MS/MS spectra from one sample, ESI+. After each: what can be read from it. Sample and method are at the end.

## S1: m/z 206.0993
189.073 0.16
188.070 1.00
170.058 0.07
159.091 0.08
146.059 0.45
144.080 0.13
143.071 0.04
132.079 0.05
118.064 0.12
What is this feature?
By mass alone: 144.080 C10H10N+. No confident formula. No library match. Elutes at 85 s.

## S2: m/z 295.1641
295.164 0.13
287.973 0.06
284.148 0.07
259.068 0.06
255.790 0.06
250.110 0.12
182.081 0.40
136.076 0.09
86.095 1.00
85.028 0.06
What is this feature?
Tentative composition C15H23N2O4+. Some main peaks are unassigned, so the spectrum may be mixed. Elutes at 113 s.

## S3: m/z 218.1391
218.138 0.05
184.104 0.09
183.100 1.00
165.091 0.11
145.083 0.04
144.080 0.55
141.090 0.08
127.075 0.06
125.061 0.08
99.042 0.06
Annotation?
Ion formula C10H20NO4+; adduct and structure open. A better scan would help confirm this. Elutes at 121 s.

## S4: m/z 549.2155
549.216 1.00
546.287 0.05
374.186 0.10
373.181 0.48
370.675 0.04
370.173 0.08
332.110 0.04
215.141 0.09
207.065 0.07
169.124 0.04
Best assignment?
Losses from the precursor: C6H8O6 to 373.181. C22H38NaO14+; most likely C22H38O14 as [M+Na]+. No structure assigned. This ion alone may not settle the call. Elutes at 118 s.

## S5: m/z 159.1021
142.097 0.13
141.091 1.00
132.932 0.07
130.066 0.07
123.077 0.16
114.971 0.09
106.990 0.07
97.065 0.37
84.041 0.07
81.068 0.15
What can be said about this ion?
Losses from the precursor: H2O to 141.091. C8H15O3+; most likely C8H14O3 as [M+H]+. No structure assigned. A better scan would help confirm this. Elutes at 100 s.

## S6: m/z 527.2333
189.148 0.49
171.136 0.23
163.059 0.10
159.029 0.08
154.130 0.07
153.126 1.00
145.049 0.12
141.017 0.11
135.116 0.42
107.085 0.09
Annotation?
C22H39O14+; most likely C22H38O14 as [M+H]+. No structure assigned. Elutes at 117 s.

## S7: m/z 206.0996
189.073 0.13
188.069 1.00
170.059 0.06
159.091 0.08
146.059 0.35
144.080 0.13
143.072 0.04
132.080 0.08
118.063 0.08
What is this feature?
By mass alone: 144.080 C10H10N+, 132.080 C9H10N+. No confident formula. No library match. Elutes at 86 s.

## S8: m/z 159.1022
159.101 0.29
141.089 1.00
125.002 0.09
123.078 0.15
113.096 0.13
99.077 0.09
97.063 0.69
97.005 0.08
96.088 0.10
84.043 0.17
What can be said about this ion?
Losses from the precursor: CH2O2 to 113.096. Ion formula C8H15O3+; adduct and structure open. A better scan would help confirm this. Elutes at 102 s.

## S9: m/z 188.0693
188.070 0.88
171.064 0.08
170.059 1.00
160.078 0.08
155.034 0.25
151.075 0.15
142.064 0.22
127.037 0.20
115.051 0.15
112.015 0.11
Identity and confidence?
Losses from the precursor: H2O to 170.059, CH2O2 to 142.064. Ion formula C11H10NO2+; adduct and structure open. A better scan would help confirm this. Elutes at 125 s.

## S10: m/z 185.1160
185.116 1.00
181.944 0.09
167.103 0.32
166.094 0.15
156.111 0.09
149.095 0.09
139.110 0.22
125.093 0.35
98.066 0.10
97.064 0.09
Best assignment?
Losses from the precursor: 2 H2O to 149.095, CH2O2 to 139.110. Tentative composition C10H17O3+. A better scan would help confirm this. Elutes at 123 s.

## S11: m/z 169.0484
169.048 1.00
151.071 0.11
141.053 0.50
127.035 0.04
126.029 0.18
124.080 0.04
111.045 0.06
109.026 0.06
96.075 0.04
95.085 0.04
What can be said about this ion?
Losses from the precursor: CO to 141.053, C2H4O2 to 109.026. Tentative composition C8H9O4+. This ion alone may not settle the call. Elutes at 125 s.

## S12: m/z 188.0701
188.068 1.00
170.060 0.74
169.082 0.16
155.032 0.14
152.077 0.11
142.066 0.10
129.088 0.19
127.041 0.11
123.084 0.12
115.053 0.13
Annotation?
Losses from the precursor: H2O to 170.060. Formula candidates: C11H10NO2+ (27% of fragment height). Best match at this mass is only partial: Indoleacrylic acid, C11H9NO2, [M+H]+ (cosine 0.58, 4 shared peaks). Elutes at 124 s.

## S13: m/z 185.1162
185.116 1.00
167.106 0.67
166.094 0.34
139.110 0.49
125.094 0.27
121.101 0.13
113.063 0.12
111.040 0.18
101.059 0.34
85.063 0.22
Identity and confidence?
Losses from the precursor: H2O to 167.106, CH2O2 to 139.110, C2H4O2 to 125.094. Peaks explained: 167.106 C10H15O2+, 121.101 C9H13+, 101.059 C5H9O2+. Tentative composition C10H17O3+. Elutes at 124 s.

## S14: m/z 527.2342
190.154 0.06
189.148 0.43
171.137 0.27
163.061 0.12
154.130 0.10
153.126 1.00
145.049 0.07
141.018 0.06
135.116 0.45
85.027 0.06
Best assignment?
Fragments: 189.148 C10H21O3+, 171.137 C10H19O2+, 153.126 C10H17O+, 135.116 C10H15+. C22H39O14+; most likely C22H38O14 as [M+H]+. No structure assigned. Elutes at 116 s.

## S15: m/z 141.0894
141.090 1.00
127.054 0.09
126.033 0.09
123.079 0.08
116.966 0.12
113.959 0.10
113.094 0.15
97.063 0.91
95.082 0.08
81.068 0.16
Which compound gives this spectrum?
Losses from the precursor: CO to 113.094, C2H4O2 to 81.068. No confident formula. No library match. Elutes at 101 s.

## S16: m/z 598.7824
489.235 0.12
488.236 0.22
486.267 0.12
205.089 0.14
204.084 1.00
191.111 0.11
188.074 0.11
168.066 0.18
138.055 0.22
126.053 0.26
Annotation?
By mass alone: 138.055 C7H8NO2+. No confident formula. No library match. Elutes at 126 s.

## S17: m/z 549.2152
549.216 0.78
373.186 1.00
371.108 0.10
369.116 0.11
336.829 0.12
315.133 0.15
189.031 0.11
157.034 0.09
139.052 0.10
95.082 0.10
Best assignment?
C22H38NaO14+; most likely C22H38O14 as [M+Na]+. No structure assigned. This ion alone may not settle the call. Elutes at 116 s.

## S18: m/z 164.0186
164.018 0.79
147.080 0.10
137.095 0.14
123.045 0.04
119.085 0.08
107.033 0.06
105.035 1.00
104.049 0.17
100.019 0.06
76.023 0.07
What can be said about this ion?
No confident formula. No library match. Elutes at 123 s.

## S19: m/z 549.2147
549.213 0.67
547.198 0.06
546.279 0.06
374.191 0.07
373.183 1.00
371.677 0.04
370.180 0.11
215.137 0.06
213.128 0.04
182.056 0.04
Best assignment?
Losses from the precursor: C6H8O6 to 373.183. C22H38NaO14+; most likely C22H38O14 as [M+Na]+. No structure assigned. This ion alone may not settle the call. Elutes at 117 s.

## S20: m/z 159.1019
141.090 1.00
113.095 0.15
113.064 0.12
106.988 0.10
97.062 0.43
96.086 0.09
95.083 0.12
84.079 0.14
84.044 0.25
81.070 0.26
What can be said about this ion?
Losses from the precursor: CH2O2 to 113.095. By mass alone: 81.070 C6H9+. No confident formula. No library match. Elutes at 101 s.

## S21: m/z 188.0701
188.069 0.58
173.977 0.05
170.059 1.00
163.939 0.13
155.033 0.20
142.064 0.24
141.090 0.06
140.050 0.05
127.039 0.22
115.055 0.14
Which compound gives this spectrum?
Losses from the precursor: H2O to 170.059, CH2O2 to 142.064. Formula candidates: C11H10NO2+ (26% of fragment height). Under C11H10NO2+: assigned ions: 170.059 C11H8NO+, 115.055 C9H7+. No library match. Elutes at 127 s.

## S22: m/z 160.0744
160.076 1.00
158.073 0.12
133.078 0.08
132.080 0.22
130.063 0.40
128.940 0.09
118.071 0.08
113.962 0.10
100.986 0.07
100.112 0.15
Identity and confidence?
Losses from the precursor: CO to 132.080, CH2O to 130.063. By mass alone: 132.080 C9H10N+. No confident formula. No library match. Elutes at 133 s.

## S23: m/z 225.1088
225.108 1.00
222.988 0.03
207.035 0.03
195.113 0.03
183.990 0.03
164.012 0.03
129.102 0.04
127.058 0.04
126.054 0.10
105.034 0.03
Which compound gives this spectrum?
No confident formula. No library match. Elutes at 123 s.

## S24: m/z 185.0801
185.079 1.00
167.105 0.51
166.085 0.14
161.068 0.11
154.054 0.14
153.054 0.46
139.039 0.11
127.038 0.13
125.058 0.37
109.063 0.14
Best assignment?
Losses from the precursor: CH4O to 153.054, C2H4O2 to 125.058. By mass alone: 139.039 C7H7O3+. No confident formula. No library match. Elutes at 134 s.

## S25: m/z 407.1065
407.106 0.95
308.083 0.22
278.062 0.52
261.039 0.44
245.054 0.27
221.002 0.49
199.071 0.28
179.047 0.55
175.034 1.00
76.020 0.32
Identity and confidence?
Losses from the precursor: C5H7NO3 to 278.062, C6H10O5 to 245.054. No confident formula. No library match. Elutes at 131 s.

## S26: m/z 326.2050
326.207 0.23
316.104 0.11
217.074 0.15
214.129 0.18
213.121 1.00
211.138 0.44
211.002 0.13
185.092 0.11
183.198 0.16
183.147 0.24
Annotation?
Tentative composition C16H28N3O4+. A better scan would help confirm this. Some main peaks are unassigned, so the spectrum may be mixed. Elutes at 96 s.

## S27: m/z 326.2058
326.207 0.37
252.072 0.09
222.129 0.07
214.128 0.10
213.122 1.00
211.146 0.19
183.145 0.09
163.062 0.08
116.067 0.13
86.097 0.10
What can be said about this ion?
Tentative composition C16H28N3O4+. Elutes at 100 s.
Chance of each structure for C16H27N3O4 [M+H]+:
- Ile-Pro-Pro, CCC(C)C(N)C(=O)N1CCCC1C(=O)N1CCCC1C(=O)O (0.32)
- Leu-Pro-Pro, CC(C)CC(N)C(=O)N1CCCC1C(=O)N1CCCC1C(=O)O (0.23)
- something else (0.45)

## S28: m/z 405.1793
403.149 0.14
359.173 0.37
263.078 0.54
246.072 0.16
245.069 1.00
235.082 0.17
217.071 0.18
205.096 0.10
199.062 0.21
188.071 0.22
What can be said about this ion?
Losses from the precursor: CH2O2 to 359.173. No confident formula. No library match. Elutes at 90 s.

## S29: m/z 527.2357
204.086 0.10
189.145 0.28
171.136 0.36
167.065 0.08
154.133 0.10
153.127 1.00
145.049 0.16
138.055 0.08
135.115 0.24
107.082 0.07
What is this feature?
C22H39O14+; most likely C22H38O14 as [M+H]+. No structure assigned. A better scan would help confirm this. Elutes at 115 s.

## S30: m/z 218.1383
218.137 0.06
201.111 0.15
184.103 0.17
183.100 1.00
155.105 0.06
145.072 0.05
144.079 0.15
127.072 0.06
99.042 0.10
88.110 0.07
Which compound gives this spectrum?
Losses from the precursor: NH3 to 201.111, H2O + NH3 to 183.100. Ion formula C10H20NO4+; adduct and structure open. A better scan would help confirm this. Elutes at 119 s.

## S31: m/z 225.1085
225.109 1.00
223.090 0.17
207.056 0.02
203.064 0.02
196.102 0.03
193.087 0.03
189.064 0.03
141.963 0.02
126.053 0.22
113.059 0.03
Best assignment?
No confident formula. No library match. Elutes at 121 s.

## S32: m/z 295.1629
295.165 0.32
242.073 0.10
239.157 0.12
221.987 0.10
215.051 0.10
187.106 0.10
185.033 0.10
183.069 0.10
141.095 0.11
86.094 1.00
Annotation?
Tentative composition C15H23N2O4+. A better scan would help confirm this. Some main peaks are unassigned, so the spectrum may be mixed. Elutes at 111 s.

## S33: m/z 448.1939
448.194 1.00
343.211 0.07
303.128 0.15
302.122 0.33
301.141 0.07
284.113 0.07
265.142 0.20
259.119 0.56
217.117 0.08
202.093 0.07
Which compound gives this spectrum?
No confident formula. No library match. Elutes at 130 s.

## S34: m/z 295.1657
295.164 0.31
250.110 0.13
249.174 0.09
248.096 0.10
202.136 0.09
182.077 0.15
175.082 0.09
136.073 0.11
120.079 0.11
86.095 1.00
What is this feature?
Tentative composition C15H23N2O4+. A better scan would help confirm this. Some main peaks are unassigned, so the spectrum may be mixed. Elutes at 113 s.

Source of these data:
Species: Homo sapiens
Acquired on: maXis
Study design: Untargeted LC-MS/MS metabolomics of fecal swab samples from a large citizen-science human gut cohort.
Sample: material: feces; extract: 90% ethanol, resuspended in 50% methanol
Study: AmericanGut3K dataset
